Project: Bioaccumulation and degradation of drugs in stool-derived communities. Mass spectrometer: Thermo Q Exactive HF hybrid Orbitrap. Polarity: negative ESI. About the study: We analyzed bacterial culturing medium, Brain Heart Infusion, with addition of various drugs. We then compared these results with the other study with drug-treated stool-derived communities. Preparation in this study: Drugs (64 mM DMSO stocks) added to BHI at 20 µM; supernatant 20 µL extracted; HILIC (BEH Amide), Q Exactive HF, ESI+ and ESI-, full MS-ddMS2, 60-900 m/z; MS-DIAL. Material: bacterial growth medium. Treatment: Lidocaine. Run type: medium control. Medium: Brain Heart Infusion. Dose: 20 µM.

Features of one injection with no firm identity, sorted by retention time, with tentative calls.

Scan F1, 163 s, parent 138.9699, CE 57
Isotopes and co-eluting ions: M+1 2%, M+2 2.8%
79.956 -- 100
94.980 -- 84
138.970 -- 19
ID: [M-H]- of C2H4O5S, probably Sulfoacetic acid, O=C(O)CS(=O)(=O)O. Likely class: Organic sulfonic acids and derivatives.
Structure candidates for C2H4O5S [M-H]-, most likely first: 0.80 Sulfoacetic acid, O=C(O)CS(=O)(=O)O | 0.20 other
Fragment ions: 94.980 CH3O3S- (loss of CO2) | 138.970 precursor

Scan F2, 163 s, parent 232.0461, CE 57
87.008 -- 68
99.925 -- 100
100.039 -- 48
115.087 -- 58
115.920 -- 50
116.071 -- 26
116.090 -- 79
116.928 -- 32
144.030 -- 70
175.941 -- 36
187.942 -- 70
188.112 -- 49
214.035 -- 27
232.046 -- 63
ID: Ion formula C8H10NO7-; adduct and structure open. Some main peaks are unassigned, so the spectrum may be mixed. The spectrum may be mixed.

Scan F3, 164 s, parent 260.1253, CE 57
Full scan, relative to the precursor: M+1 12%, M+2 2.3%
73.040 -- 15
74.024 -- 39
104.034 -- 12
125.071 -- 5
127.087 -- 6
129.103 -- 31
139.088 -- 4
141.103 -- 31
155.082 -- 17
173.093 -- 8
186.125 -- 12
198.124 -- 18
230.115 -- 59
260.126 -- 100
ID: Ranked ion formulas (unconfirmed): C10H18N3O5- 0.89. If right, neutral C10H19N3O5, [M-H]-. Under C10H18N3O5-: fragments: 230.115 C9H16N3O4-, 198.124 C9H16N3O2-, 173.093 C7H13N2O3-, 155.082 C7H11N2O2-, 141.103 C7H13N2O-, 139.088 C7H11N2O-, 129.103 C6H13N2O-, 127.087 C6H11N2O-, 125.071 C6H9N2O-, 104.034 C3H6NO3-, 74.024 C2H4NO2-, 73.040 C2H5N2O-. Losses from the precursor: CH2O to 230.115, C2H2O3 to 186.125.

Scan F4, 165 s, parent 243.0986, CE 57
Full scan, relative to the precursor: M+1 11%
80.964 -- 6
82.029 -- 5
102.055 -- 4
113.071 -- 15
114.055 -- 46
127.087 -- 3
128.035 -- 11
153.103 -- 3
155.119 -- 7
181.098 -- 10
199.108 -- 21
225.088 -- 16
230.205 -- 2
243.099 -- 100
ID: [M-H]- of C10H16N2O5; a weak lead is Prolylglutamic acid, O=C(O)CCC(NC(=O)C1CCCN1)C(=O)O or something close to it. Likely class: Carboxylic acids and derivatives.
Structure candidates for C10H16N2O5 [M-H]-, most likely first: 0.60 Prolylglutamic acid, O=C(O)CCC(NC(=O)C1CCCN1)C(=O)O | 0.40 other
Fragment ions: 82.029 C4H4NO- (loss of C6H11NO4) | 102.055 C4H8NO2- (loss of C6H7NO3) | 113.071 C5H9N2O- (loss of C5H6O4) | 114.055 C5H8NO2- (loss of C5H7NO3) | 127.087 C6H11N2O- (loss of C4H4O4) | 128.035 C5H6NO3- (loss of C5H9NO2) | 153.103 C8H13N2O- (loss of C2H2O4) | 155.119 C8H15N2O- (loss of C2O4) | 181.098 C9H13N2O2- (loss of CH2O3) | 199.108 C9H15N2O3- (loss of CO2) | 225.088 C10H13N2O4- (loss of H2O) | 243.099 precursor

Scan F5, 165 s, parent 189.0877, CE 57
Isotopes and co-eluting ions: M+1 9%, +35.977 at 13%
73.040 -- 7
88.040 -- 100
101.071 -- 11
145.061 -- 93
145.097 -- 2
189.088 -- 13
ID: [M-H]- of C7H14N2O4; a weak lead is H-thr-ala-oh, CC(NC(=O)C(N)C(C)O)C(=O)O or something close to it. Likely class: Carboxylic acids and derivatives.
Structure candidates for C7H14N2O4 [M-H]-, most likely first: 0.57 H-thr-ala-oh, CC(NC(=O)C(N)C(C)O)C(=O)O | 0.43 other
Fragment ions: 73.040 C2H5N2O- (loss of C5H8O3) | 88.040 C3H6NO2- (loss of C4H7NO2) | 101.071 C4H9N2O- (loss of C3H4O3) | 145.061 C5H9N2O3- (loss of C2H4O) | 189.088 precursor

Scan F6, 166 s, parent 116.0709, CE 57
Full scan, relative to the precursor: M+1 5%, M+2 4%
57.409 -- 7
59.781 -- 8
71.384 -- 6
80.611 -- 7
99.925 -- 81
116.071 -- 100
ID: Ion formula C5H10NO2-; adduct and structure open. This scan alone may not settle the call.

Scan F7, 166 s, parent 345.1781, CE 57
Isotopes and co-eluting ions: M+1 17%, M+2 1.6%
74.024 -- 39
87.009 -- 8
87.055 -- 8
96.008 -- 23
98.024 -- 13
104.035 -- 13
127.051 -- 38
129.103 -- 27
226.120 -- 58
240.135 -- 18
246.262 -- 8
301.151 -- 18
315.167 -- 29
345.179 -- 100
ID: Probably not a sample metabolite as such: magnesium adduct ion, MgC18H27NO4-.

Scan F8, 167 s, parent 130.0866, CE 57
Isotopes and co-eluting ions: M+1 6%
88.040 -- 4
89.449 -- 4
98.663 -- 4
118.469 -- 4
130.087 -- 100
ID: Ion formula probably C6H12NO2-. This scan alone may not settle the call.

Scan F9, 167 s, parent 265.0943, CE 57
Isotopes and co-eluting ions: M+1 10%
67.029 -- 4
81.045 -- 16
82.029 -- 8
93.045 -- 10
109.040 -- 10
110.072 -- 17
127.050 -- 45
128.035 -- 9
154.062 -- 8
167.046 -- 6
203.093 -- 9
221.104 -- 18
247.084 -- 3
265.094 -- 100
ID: [M-H]- of C11H14N4O4; probably O=C1CCC(C(=O)NC(Cc2cnc[nH]2)C(=O)O)N1 or a near isomer. Likely class: Carboxylic acids and derivatives.
Structure candidates for C11H14N4O4 [M-H]-, most likely first: 0.71 O=C1CCC(C(=O)NC(Cc2cnc[nH]2)C(=O)O)N1 | 0.29 other
Fragment ions: 67.029 C3H3N2- (loss of C8H10N2O4) | 81.045 C4H5N2- (loss of C7H8N2O4) | 82.029 C4H4NO- (loss of C7H9N3O3) | 93.045 C5H5N2- (loss of C6H8N2O4) | 109.040 C5H5N2O- (loss of C6H8N2O3) | 110.072 C5H8N3- (loss of C6H5NO4) | 127.050 C5H7N2O2- (loss of C6H6N2O2) | 128.035 C5H6NO3- (loss of C6H7N3O) | 154.062 C6H8N3O2- (loss of C5H5NO2) | 167.046 C7H7N2O3- (loss of C4H6N2O) | 203.093 C10H11N4O- (loss of CH2O3) | 221.104 C10H13N4O2- (loss of CO2) | 247.084 C11H11N4O3- (loss of H2O) | 265.094 precursor

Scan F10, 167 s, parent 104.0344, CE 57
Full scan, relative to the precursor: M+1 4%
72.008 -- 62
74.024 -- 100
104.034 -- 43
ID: C3H6NO3-; most likely C3H7NO3 as [M-H]-. No structure assigned.
Structure candidates for C3H7NO3 [M-H]-, most likely first: 0.48 SERINE, NC(CO)C(=O)O | 0.08 2,3-dihydroxypropanamide, NC(=O)C(O)CO | 0.44 other
Fragment ions: 72.008 C2H2NO2- (loss of CH4O) | 74.024 C2H4NO2- (loss of CH2O) | 104.034 precursor

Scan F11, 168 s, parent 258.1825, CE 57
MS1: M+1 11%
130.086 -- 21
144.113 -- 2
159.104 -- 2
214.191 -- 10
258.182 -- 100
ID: [M-H]- of C12H25N3O3; probably H-Lys-Leu-OH, CC(C)CC(NC(=O)C(N)CCCCN)C(=O)O or a near isomer. Likely class: Carboxylic acids and derivatives.
Structure candidates for C12H25N3O3 [M-H]-, most likely first: 0.38 H-Lys-Leu-OH, CC(C)CC(NC(=O)C(N)CCCCN)C(=O)O | 0.14 Lysyl-Isoleucine, CCC(C)C(NC(=O)C(N)CCCCN)C(=O)O | 0.48 other
Fragment ions: 130.086 C6H12NO2- (loss of C6H12N2O) | 144.113 C6H14N3O- (loss of C6H10O2) | 214.191 C11H24N3O- (loss of CO2) | 258.182 precursor

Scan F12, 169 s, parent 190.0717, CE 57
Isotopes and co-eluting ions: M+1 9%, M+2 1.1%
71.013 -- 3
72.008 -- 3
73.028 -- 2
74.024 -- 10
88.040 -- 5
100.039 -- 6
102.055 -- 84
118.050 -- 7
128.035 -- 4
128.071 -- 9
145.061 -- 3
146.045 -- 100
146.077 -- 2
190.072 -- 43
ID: [M-H]- of C7H13NO5; best candidate, uncertain: N-lactoylthreonine, CC(O)C(=O)NC(C(=O)O)C(C)O. Likely class: Carboxylic acids and derivatives.
Structure candidates for C7H13NO5 [M-H]-, most likely first: 0.65 N-lactoylthreonine, CC(O)C(=O)NC(C(=O)O)C(C)O | 0.35 other
Fragment ions: 74.024 C2H4NO2- (loss of C5H8O3) | 88.040 C3H6NO2- (loss of C4H6O3) | 100.039 C4H6NO2- (loss of C3H6O3) | 102.055 C4H8NO2- (loss of C3H4O3) | 118.050 C4H8NO3- (loss of C3H4O2) | 128.035 C5H6NO3- (loss of C2H6O2) | 128.071 C6H10NO2- (loss of CH2O3) | 146.045 C5H8NO4- (loss of C2H4O) | 190.072 precursor

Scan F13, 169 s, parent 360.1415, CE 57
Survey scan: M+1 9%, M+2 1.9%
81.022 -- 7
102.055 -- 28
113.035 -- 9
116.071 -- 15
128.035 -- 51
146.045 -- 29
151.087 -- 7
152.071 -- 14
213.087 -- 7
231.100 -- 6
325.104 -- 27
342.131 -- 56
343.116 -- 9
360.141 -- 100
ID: [M-H]- of C14H23N3O8; probably Asp-Val-Glu, CC(C)C(NC(=O)C(N)CC(=O)O)C(=O)NC(CCC(=O)O)C(=O)O or a near isomer. Likely class: Polypeptides.
Structure candidates for C14H23N3O8 [M-H]-, most likely first: 0.70 Asp-Val-Glu, CC(C)C(NC(=O)C(N)CC(=O)O)C(=O)NC(CCC(=O)O)C(=O)O | 0.30 other
Fragment ions: 102.055 C4H8NO2- | 113.035 C4H5N2O2- | 116.071 C5H10NO2- | 128.035 C5H6NO3- | 146.045 C5H8NO4- | 151.087 C8H11N2O- | 152.071 C8H10NO2- | 213.087 C9H13N2O4- (loss of C5H9NO4) | 325.104 C14H17N2O7- (loss of H2O + NH3) | 342.131 C14H20N3O7- (loss of H2O) | 343.116 C14H19N2O8- (loss of NH3) | 360.141 precursor

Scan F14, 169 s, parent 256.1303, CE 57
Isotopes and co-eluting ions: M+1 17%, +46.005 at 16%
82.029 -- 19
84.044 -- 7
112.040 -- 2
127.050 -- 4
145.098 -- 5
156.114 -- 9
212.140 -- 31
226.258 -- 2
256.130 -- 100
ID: [M-H]- of C11H19N3O4; probably PyroGlu-Lys, NCCCCC(NC(=O)C1CCC(=O)N1)C(=O)O or a near isomer. Likely class: Carboxylic acids and derivatives.
Structure candidates for C11H19N3O4 [M-H]-, most likely first: 0.70 PyroGlu-Lys, NCCCCC(NC(=O)C1CCC(=O)N1)C(=O)O | 0.30 other
Fragment ions: 82.029 C4H4NO- (loss of C7H14N2O3) | 84.044 C4H6NO- (loss of C7H12N2O3) | 112.040 C5H6NO2- (loss of C6H12N2O2) | 127.050 C5H7N2O2- (loss of C6H11NO2) | 145.098 C6H13N2O2- (loss of C5H5NO2) | 156.114 C7H14N3O- (loss of C4H4O3) | 212.140 C10H18N3O2- (loss of CO2) | 256.130 precursor

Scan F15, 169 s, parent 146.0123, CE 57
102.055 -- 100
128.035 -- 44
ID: No annotation. The spectrum may be mixed.
